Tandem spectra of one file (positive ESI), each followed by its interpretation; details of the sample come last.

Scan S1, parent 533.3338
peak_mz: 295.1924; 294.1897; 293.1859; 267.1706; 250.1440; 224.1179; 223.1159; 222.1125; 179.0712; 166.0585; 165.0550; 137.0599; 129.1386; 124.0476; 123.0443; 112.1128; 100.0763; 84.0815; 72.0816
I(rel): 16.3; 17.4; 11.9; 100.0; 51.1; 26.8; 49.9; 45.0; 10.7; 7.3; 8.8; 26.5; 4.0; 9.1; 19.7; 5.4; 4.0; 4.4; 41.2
The ion at 267.1706 would be the monomer if this is a proton-bound dimer. Candidate ion formulas, none certain: C28H45N4O6+, score 0.14. By mass alone: 123.0443 C7H7O2+, 112.1128 C7H14N+, 72.0816 C4H10N+. It comes off at 45 s.

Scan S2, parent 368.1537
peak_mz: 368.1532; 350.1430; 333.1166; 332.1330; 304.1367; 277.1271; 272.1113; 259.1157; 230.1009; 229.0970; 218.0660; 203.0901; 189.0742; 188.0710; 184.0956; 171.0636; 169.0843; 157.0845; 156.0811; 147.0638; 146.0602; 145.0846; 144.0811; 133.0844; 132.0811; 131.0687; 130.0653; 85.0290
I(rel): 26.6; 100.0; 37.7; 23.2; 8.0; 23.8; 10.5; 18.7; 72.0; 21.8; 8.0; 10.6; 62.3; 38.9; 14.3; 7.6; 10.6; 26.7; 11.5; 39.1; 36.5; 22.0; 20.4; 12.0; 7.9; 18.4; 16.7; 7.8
Tentative composition C17H23N2O7+. What was isolated is the M+1 isotope of that ion. It comes off at 42 s.

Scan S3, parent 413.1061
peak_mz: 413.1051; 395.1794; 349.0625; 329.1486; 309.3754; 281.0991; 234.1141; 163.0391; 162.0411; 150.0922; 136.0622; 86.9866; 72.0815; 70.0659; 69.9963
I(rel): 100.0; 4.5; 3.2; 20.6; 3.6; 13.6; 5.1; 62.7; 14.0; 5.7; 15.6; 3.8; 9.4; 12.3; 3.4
By mass alone: 150.0922 C9H12NO+, 136.0622 C5H6N5+, 72.0815 C4H10N+, 70.0659 C4H8N+. Possible markers: 136.0622 (protonated adenine), 70.0659 (proline immonium). It comes off at 42 s.

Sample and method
Species: Solanum tuberosum
Instrument: Orbitrap
Material: tuber skin (periderm)
Extract: methanol with 1% acetic acid
